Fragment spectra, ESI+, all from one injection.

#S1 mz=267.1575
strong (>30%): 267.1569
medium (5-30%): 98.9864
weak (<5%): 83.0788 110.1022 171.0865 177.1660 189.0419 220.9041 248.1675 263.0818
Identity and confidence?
The ion is C13H24NaO4+. This ion alone may not settle the call. RT = 261 s

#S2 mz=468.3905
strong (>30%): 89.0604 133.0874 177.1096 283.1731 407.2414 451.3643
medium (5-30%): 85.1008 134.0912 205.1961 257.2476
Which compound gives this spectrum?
Precursor loses NH3 to 451.3643. Fragments with one fitting formula: 89.0604 C4H9O2+, 85.1008 C6H13+. No confident formula. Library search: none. RT = 285 s

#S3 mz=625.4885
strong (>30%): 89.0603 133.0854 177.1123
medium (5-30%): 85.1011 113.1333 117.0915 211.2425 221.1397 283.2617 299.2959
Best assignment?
Tentatively CCCCCCCCCCCCCCCOCCOCCOCCOCCOCCOCCOCCOCCOCCO or a related isomer (C33H68O10, [M+H]+). Likely class: Organooxygen compounds. Estimated probability 0.51. RT = 337 s.
Candidates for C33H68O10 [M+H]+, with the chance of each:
CCCCCCCCCCCCCCCOCCOCCOCCOCCOCCOCCOCCOCCOCCO, p=0.37
not listed, p=0.63
Annotated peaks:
m/z 85.1011 C6H13+
m/z 89.0603 C4H9O2+
m/z 113.1333 C8H17+
m/z 117.0915 C6H13O2+
m/z 133.0854 C6H13O3+
m/z 177.1123 C8H17O4+
m/z 211.2425 C15H31+
m/z 221.1397 C10H21O5+
m/z 283.2617 C18H35O2+
m/z 299.2959 C19H39O2+

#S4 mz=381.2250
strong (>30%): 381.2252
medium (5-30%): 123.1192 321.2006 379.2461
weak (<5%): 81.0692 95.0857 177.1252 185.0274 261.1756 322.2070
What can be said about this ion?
Ion formula probably C19H34NaO6+. This scan alone may not settle the call. RT = 267 s

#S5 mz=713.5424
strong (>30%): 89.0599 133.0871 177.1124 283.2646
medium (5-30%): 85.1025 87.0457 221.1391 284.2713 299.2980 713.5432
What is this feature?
Likely formula C37H76O12 ([M+H]+, ion C37H77O12+). Likely class: Organooxygen compounds. Estimated probability 0.88. RT = 330 s.
Candidates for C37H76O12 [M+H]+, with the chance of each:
CCCCCCCCCCCCCCCOCCOCCOCCOCCOCCOCCOCCOCCOCCOCCOCCO, p=0.43
not listed, p=0.57
Annotated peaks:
m/z 89.0599 C4H9O2+
m/z 177.1124 C8H17O4+
m/z 221.1391 C10H21O5+
m/z 283.2646 C18H35O2+
m/z 713.5432 C37H77O12+ precursor

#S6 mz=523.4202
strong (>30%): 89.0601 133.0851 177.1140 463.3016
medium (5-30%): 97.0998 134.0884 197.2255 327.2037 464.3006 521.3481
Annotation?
Likely formula C28H58O8 ([M+H]+, ion C28H59O8+). Likely class: Organooxygen compounds. This scan alone may not settle the call. Estimated probability 0.89. RT = 325 s.
Candidates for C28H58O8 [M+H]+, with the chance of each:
CCCCCCCCCCCCCCOCCOCCOCCOCCOCCOCCOCCO, p=0.36
not listed, p=0.64
Annotated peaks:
m/z 197.2255 C14H29+

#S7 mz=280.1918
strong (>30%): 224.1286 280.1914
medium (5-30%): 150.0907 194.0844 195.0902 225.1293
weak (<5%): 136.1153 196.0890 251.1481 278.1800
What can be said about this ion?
The ion is C16H26NO3+. This scan alone may not settle the call. Estimated probability 0.96. RT = 261 s.
Annotated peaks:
m/z 150.0907 C9H12NO+
m/z 195.0902 C10H13NO3+•
m/z 224.1286 C12H18NO3+
m/z 280.1914 C16H26NO3+ precursor

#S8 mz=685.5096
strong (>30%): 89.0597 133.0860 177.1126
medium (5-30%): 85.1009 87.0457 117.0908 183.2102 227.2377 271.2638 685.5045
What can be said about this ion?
Tentatively CCCCCCCCCCCCCOCCOCCOCCOCCOCCOCCOCCOCCOCCOCCOCCO or a related isomer (C35H72O12, [M+H]+). Likely class: Organooxygen compounds. Estimated probability 0.51. RT = 291 s.
Candidates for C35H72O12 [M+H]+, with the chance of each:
CCCCCCCCCCCCCOCCOCCOCCOCCOCCOCCOCCOCCOCCOCCOCCO, p=0.37
CC(C)CCCCCCCCCCOCCOCCOCCOCCOCCOCCOCCOCCOCCOCCOCCO, p=0.04
not listed, p=0.59
Annotated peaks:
m/z 85.1009 C6H13+
m/z 89.0597 C4H9O2+
m/z 117.0908 C6H13O2+
m/z 133.0860 C6H13O3+
m/z 177.1126 C8H17O4+
m/z 183.2102 C13H27+
m/z 227.2377 C15H31O+
m/z 271.2638 C17H35O2+
m/z 685.5045 C35H73O12+ precursor

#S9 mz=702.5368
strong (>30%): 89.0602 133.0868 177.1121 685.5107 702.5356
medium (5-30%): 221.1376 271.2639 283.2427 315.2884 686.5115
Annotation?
Tentatively CCCCCCCCCCCCCOCCOCCOCCOCCOCCOCCOCCOCCOCCOCCOCCO or a related isomer (C35H72O12, [M+NH4]+). Likely class: Organooxygen compounds. Estimated probability 0.51. RT = 292 s.
Candidates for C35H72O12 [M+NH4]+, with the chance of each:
CCCCCCCCCCCCCOCCOCCOCCOCCOCCOCCOCCOCCOCCOCCOCCO, p=0.41
CC(C)CCCCCCCCCCOCCOCCOCCOCCOCCOCCOCCOCCOCCOCCOCCO, p=0.07
not listed, p=0.52
Annotated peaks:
m/z 89.0602 C4H9O2+
m/z 133.0868 C6H13O3+
m/z 177.1121 C8H17O4+
m/z 221.1376 C10H21O5+
m/z 271.2639 C17H35O2+
m/z 283.2427 C21H31+
m/z 315.2884 C19H39O3+
m/z 685.5107 C35H73O12+
m/z 702.5356 C35H76NO12+ precursor

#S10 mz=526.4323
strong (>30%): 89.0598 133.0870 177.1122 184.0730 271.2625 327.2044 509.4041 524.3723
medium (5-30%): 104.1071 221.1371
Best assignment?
Precursor loses NH3 to 509.4041. Fragments with one fitting formula: 133.0870 C6H13O3+, 104.1071 C5H14NO+, 89.0598 C4H9O2+. No confident formula. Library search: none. RT = 304 s

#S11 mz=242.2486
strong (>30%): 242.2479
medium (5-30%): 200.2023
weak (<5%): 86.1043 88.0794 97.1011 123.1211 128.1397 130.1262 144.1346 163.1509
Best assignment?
Ion formula probably C15H32NO+. RT = 300 s

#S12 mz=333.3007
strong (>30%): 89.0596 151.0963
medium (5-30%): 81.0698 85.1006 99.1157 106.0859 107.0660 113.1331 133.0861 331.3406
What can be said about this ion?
Ion formula probably C19H41O4+. This spectrum alone may not be enough to confirm it. Estimated probability 0.66. RT = 322 s.
Candidates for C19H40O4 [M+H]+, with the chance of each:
2-[2-(2-tridecoxyethoxy)ethoxy]ethanol, CCCCCCCCCCCCCOCCOCCOCCO, p=0.30
not listed, p=0.70
Annotated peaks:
m/z 81.0698 C6H9+
m/z 85.1006 C6H13+
m/z 113.1331 C8H17+
m/z 151.0963 C6H15O4+

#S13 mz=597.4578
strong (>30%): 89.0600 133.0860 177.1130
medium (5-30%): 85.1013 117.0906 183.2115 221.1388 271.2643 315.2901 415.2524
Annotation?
Likely formula C31H64O10 ([M+H]+, ion C31H65O10+). Likely class: Organooxygen compounds. Estimated probability 0.82. RT = 295 s.
Candidates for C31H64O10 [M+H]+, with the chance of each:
CCCCCCCCCCCCCOCCOCCOCCOCCOCCOCCOCCOCCOCCO, p=0.35
CCCCCCCCCCC(C)COCCOCCOCCOCCOCCOCCOCCOCCOCCO, p=0.04
CC(C)CCCCCCCCCCOCCOCCOCCOCCOCCOCCOCCOCCOCCO, p=0.04
CCCCCCCC(CCCCC)OCCOCCOCCOCCOCCOCCOCCOCCOCCO, p=0.03
not listed, p=0.54
Annotated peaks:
m/z 85.1013 C6H13+
m/z 89.0600 C4H9O2+
m/z 117.0906 C6H13O2+
m/z 133.0860 C6H13O3+
m/z 177.1130 C8H17O4+
m/z 183.2115 C13H27+
m/z 221.1388 C10H21O5+
m/z 271.2643 C17H35O2+
m/z 315.2901 C19H39O3+
m/z 415.2524 C18H39O10+

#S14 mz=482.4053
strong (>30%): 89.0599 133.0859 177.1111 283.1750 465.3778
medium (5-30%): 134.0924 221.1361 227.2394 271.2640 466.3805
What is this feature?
Likely formula C25H52O7 ([M+NH4]+, ion C25H56NO7+). Likely class: Organooxygen compounds. This scan alone may not settle the call. Estimated probability 0.93. RT = 306 s.
Candidates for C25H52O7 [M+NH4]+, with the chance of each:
CCCCCCCCCCCCCOCCOCCOCCOCCOCCOCCO, p=0.30
CC(C)CCCCCCCCCCOCCOCCOCCOCCOCCOCCO, p=0.08
not listed, p=0.62
Annotated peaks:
m/z 283.1750 C12H27O7+
m/z 465.3778 C25H53O7+

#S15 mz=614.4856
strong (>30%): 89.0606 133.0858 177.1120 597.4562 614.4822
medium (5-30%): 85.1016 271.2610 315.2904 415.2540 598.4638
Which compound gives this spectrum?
Tentatively CCCCCCCCCCCCCOCCOCCOCCOCCOCCOCCOCCOCCOCCO or a related isomer (C31H64O10, [M+NH4]+). Likely class: Organooxygen compounds. Estimated probability 0.51. RT = 297 s.
Candidates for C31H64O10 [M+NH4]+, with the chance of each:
CCCCCCCCCCCCCOCCOCCOCCOCCOCCOCCOCCOCCOCCO, p=0.37
CC(C)CCCCCCCCCCOCCOCCOCCOCCOCCOCCOCCOCCOCCO, p=0.06
CCCCCCCCCCC(C)COCCOCCOCCOCCOCCOCCOCCOCCOCCO, p=0.04
not listed, p=0.53
Annotated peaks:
m/z 85.1016 C6H13+
m/z 89.0606 C4H9O2+
m/z 133.0858 C6H13O3+
m/z 177.1120 C8H17O4+
m/z 315.2904 C19H39O3+
m/z 415.2540 C18H39O10+
m/z 597.4562 C31H65O10+
m/z 614.4822 C31H68NO10+ precursor

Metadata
Source: Homo sapiens
Acquired on: maXis
Method: maXis QTOF LC-MS
Title: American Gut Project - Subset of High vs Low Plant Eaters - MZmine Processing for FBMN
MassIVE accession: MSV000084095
